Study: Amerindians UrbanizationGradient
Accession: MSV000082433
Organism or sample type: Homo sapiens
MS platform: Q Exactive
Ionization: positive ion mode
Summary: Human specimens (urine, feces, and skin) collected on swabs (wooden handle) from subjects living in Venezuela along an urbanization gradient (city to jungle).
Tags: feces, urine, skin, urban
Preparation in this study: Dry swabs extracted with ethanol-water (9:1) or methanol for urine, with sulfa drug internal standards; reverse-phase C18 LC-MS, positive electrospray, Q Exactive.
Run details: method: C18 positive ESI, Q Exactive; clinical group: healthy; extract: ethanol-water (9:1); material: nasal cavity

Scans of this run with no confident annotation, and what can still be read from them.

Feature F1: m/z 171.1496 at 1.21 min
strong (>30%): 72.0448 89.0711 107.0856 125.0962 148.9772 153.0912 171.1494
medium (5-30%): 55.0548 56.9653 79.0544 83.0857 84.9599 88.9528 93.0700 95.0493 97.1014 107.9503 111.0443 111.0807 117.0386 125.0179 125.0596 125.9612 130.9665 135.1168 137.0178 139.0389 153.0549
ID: Tentatively 3-Cyclohexyl-1,1-dimethylurea, CN(C)C(=O)NC1CCCCC1 or a related isomer (C9H18N2O, [M+H]+).

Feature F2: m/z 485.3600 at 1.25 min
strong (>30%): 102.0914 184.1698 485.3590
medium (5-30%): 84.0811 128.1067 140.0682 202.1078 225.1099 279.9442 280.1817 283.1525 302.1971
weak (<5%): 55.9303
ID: Tentatively CC1(C)CC(OC(=O)CCC(=O)OC2CC(C)(C)N(CCO)C(C)(C)C2)CC(C)(C)N1CCO or a related isomer (C26H48N2O6, [M+H]+).
Peak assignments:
- 84.0811 C5H10N+
- 102.0914 C5H12NO+
- 128.1067 C7H14NO+
- 184.1698 C11H22NO+
- 202.1078 C9H16NO4+
- 302.1971 C15H28NO5+
- 485.3590 C26H49N2O6+ (precursor)
Ranked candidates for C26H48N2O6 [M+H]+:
- CC1(C)CC(OC(=O)CCC(=O)OC2CC(C)(C)N(CCO)C(C)(C)C2)CC(C)(C)N1CCO (39%)
- CCON1C(C)(C)CC(OC(=O)CCC(=O)OC2CC(C)(C)N(OCC)C(C)(C)C2)CC1(C)C (6%)
- none of these (55%)

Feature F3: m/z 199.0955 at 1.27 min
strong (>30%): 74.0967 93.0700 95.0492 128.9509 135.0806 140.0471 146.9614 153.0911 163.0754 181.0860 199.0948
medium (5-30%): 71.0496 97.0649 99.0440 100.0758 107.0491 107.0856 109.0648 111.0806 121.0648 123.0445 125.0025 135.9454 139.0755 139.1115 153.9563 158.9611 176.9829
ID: Ion C10H15O4+, likely [M+H]+ of C10H14O4; structure open. This scan alone may not settle the call.
Peak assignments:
- 71.0496 C4H7O+
- 93.0700 C7H9+
- 95.0492 C6H7O+
- 97.0649 C6H9O+
- 99.0440 C5H7O2+
- 107.0491 C7H7O+ (loss of C3H8O3)
- 107.0856 C8H11+ (loss of C2H4O4)
- 109.0648 C7H9O+ (loss of C3H6O3)
- 111.0806 C7H11O+ (loss of C3H4O3)
- 121.0648 C8H9O+ (loss of C2H6O3)
- 123.0445 C7H7O2+ (loss of C3H8O2)
- 135.0806 C9H11O+ (loss of CH2O2 + H2O)
- 139.0755 C8H11O2+ (loss of C2H4O2)
- 140.0471 C7H8O3+•
- 153.0911 C9H13O2+ (loss of CH2O2)
- 163.0754 C10H11O2+ (loss of 2 H2O)
- 181.0860 C10H13O3+ (loss of H2O)
- 199.0948 C10H15O4+ (precursor)
Ranked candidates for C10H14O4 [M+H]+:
- 1-(2-methyl-5-oxooxolan-2-yl)pentane-1,4-dione, CC(=O)CCC(=O)C1(C)CCC(=O)O1 (21%)
- none of these (79%)

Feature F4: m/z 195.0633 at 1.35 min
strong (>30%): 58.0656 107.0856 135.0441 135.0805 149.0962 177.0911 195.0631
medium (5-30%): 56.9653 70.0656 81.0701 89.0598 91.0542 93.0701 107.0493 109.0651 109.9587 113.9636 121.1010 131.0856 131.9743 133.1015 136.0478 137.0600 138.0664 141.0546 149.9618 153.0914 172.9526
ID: By mass alone: 109.0651 C7H9O+, 107.0856 C8H11+, 93.0701 C7H9+, 91.0542 C7H7+, 89.0598 C4H9O2+, 81.0701 C6H9+, 58.0656 C3H8N+.

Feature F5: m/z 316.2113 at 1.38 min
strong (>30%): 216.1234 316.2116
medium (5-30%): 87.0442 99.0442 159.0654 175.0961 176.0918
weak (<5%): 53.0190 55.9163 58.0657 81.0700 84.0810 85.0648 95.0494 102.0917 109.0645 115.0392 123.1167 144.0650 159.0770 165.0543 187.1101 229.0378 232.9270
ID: [M+H]+ of C16H29NO5; best candidate, uncertain: COC(=O)CCC(=O)OCCN1C(C)(C)CC(O)CC1(C)C.
Peak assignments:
- 58.0657 C3H8N+
- 85.0648 C5H9O+
- 87.0442 C4H7O2+
- 95.0494 C6H7O+
- 99.0442 C5H7O2+
- 123.1167 C9H15+
- 159.0654 C7H11O4+
- 175.0961 C8H15O4+
- 176.0918 C7H14NO4+
- 216.1234 C10H18NO4+
- 316.2116 C16H30NO5+ (precursor)
Ranked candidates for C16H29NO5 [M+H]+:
- COC(=O)CCC(=O)OCCN1C(C)(C)CC(O)CC1(C)C (63%)
- C=C(CC(=O)OC)OOCCN1C(C)(C)CC(O)CC1(C)C (6%)
- COC(=O)CCC(=O)OCCN1C(C)(C)CCC(O)C1(C)C (3%)
- none of these (28%)

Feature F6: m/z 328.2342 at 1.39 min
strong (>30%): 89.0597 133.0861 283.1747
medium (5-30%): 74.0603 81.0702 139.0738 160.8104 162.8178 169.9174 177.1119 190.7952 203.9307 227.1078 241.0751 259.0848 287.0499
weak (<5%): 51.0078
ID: [M+NH4]+ of C14H30O7; best candidate, uncertain: CCOCCOCCOCCOCCOCCOCCO.
Peak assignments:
- 51.0078 H3O3+
- 81.0702 C6H9+
- 89.0597 C4H9O2+
- 177.1119 C8H17O4+
- 283.1747 C12H27O7+ (loss of C2H7N)
Ranked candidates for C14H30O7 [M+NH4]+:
- CCOCCOCCOCCOCCOCCOCCO (60%)
- none of these (40%)

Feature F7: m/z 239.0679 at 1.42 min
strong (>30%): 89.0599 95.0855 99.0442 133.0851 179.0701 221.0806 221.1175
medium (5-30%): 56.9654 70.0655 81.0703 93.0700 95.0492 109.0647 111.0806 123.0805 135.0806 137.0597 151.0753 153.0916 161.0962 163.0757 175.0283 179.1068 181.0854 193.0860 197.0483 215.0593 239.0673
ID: By mass alone: 99.0442 C5H7O2+, 95.0855 C7H11+, 93.0700 C7H9+, 89.0599 C4H9O2+, 81.0703 C6H9+, 70.0655 C4H8N+.

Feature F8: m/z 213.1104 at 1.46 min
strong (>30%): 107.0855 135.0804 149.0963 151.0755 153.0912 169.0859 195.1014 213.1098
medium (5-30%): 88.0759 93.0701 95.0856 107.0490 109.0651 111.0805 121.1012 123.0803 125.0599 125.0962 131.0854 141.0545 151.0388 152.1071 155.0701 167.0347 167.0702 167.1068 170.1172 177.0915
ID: Tentative composition C9H18NaO4+. This spectrum alone may not be enough to confirm it.

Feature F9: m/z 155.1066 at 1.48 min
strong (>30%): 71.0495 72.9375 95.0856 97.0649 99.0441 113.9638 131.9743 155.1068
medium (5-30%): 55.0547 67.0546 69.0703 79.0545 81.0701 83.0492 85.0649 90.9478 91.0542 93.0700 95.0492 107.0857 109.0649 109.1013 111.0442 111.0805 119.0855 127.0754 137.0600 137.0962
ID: Composition C9H15O2+; not identified further. Possibly formed in the source.
Peak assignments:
- 55.0547 C4H7+
- 67.0546 C5H7+ (loss of C4H8O2)
- 69.0703 C5H9+ (loss of C4H6O2)
- 71.0495 C4H7O+ (loss of C5H8O)
- 79.0545 C6H7+ (loss of C3H8O2)
- 81.0701 C6H9+ (loss of C3H6O2)
- 83.0492 C5H7O+ (loss of C4H8O)
- 85.0649 C5H9O+ (loss of C4H6O)
- 91.0542 C7H7+ (loss of C2H8O2)
- 93.0700 C7H9+ (loss of C2H6O2)
- 95.0492 C6H7O+ (loss of C3H8O)
- 95.0856 C7H11+ (loss of C2H4O2)
- 97.0649 C6H9O+ (loss of C3H6O)
- 99.0441 C5H7O2+ (loss of C4H8)
- 107.0857 C8H11+ (loss of CH4O2)
- 109.0649 C7H9O+ (loss of C2H6O)
- 109.1013 C8H13+ (loss of CH2O2)
- 111.0442 C6H7O2+ (loss of C3H8)
- 111.0805 C7H11O+ (loss of C2H4O)
- 119.0855 C9H11+ (loss of 2 H2O)
- 127.0754 C7H11O2+ (loss of C2H4)
- 137.0962 C9H13O+ (loss of H2O)
- 155.1068 C9H15O2+ (precursor)

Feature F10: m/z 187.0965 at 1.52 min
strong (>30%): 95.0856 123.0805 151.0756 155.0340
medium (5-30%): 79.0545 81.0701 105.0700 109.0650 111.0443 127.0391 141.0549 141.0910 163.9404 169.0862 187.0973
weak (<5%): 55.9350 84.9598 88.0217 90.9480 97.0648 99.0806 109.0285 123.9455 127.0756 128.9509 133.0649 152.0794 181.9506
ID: Ion C9H15O4+, likely [M+H]+ of C9H14O4; structure open.
Peak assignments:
- 79.0545 C6H7+
- 81.0701 C6H9+
- 95.0856 C7H11+ (loss of C2H4O4)
- 105.0700 C8H9+ (loss of CH6O4)
- 109.0650 C7H9O+ (loss of C2H6O3)
- 111.0443 C6H7O2+ (loss of C3H8O2)
- 127.0391 C6H7O3+ (loss of C3H8O)
- 127.0756 C7H11O2+ (loss of C2H4O2)
- 141.0549 C7H9O3+ (loss of C2H6O)
- 141.0910 C8H13O2+ (loss of CH2O2)
- 151.0756 C9H11O2+ (loss of 2 H2O)
- 169.0862 C9H13O3+ (loss of H2O)
- 187.0973 C9H15O4+ (precursor)

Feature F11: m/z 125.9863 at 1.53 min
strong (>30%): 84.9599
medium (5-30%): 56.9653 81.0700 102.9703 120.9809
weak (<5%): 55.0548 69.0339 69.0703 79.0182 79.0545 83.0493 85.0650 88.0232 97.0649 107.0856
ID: Likely calcium adduct ion: CaC3H4NO2+.

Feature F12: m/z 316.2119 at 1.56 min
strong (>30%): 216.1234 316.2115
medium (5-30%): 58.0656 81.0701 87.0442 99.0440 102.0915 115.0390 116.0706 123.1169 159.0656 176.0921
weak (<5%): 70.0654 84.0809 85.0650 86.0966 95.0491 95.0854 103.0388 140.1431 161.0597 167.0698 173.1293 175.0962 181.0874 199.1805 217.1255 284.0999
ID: [M+H]+ of C16H29NO5; best candidate, uncertain: COC(=O)CCC(=O)OCCN1C(C)(C)CC(O)CC1(C)C.
Peak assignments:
- 58.0656 C3H8N+
- 70.0654 C4H8N+
- 81.0701 C6H9+
- 84.0809 C5H10N+
- 86.0966 C5H12N+
- 87.0442 C4H7O2+
- 99.0440 C5H7O2+
- 102.0915 C5H12NO+
- 103.0388 C4H7O3+
- 115.0390 C5H7O3+
- 116.0706 C5H10NO2+
- 123.1169 C9H15+
- 159.0656 C7H11O4+
- 176.0921 C7H14NO4+
- 216.1234 C10H18NO4+
- 316.2115 C16H30NO5+ (precursor)
Ranked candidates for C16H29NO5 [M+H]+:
- COC(=O)CCC(=O)OCCN1C(C)(C)CC(O)CC1(C)C (61%)
- C=C(CC(=O)OC)OOCCN1C(C)(C)CC(O)CC1(C)C (6%)
- COC(=O)CCC(=O)OCCN1C(C)(C)CCC(O)C1(C)C (3%)
- none of these (30%)

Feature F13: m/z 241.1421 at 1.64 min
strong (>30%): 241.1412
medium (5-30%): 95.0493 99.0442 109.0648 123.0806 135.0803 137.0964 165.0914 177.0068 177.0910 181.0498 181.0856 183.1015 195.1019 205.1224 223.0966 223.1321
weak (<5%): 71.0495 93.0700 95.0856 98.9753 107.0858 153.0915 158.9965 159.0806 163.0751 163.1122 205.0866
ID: Neutral losses: H2O to 223.1321, 2 H2O to 205.1224, C6H10O4 to 95.0856. By mass alone: 163.1122 C11H15O+, 137.0964 C9H13O+, 107.0858 C8H11+, 99.0442 C5H7O2+, 95.0856 C7H11+, 95.0493 C6H7O+, 93.0700 C7H9+, 71.0495 C4H7O+.

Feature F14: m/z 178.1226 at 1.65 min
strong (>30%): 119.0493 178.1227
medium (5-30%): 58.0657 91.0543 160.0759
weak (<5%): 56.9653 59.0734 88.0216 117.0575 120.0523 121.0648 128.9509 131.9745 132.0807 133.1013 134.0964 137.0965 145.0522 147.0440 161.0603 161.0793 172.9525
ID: Ion C11H16NO+, likely [M]+ of C11H16NO; structure open.
Peak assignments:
- 58.0657 C3H8N+
- 91.0543 C7H7+ (loss of C4H9NO)
- 119.0493 C8H7O+ (loss of C3H9N)
- 132.0807 C9H10N+ (loss of C2H6O)
- 134.0964 C9H12N+ (loss of C2H4O)
- 178.1227 C11H16NO+ (precursor)
Ranked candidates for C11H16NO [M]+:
- (2-formylphenyl)methyl-trimethylazanium, C[N+](C)(C)Cc1ccccc1C=O (19%)
- (3-formylphenyl)methyl-trimethylazanium, C[N+](C)(C)Cc1cccc(C=O)c1 (5%)
- trimethyl(phenacyl)azanium, C[N+](C)(C)CC(=O)c1ccccc1 (3%)
- none of these (73%)

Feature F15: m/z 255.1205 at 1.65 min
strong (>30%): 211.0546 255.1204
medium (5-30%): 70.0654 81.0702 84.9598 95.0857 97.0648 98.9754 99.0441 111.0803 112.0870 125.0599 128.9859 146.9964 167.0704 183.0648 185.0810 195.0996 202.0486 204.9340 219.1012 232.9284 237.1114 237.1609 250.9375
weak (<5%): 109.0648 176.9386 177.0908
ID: Neutral losses: H2O to 237.1114, C2H4O2 to 195.0996. By mass alone: 95.0857 C7H11+, 81.0702 C6H9+, 70.0654 C4H8N+.
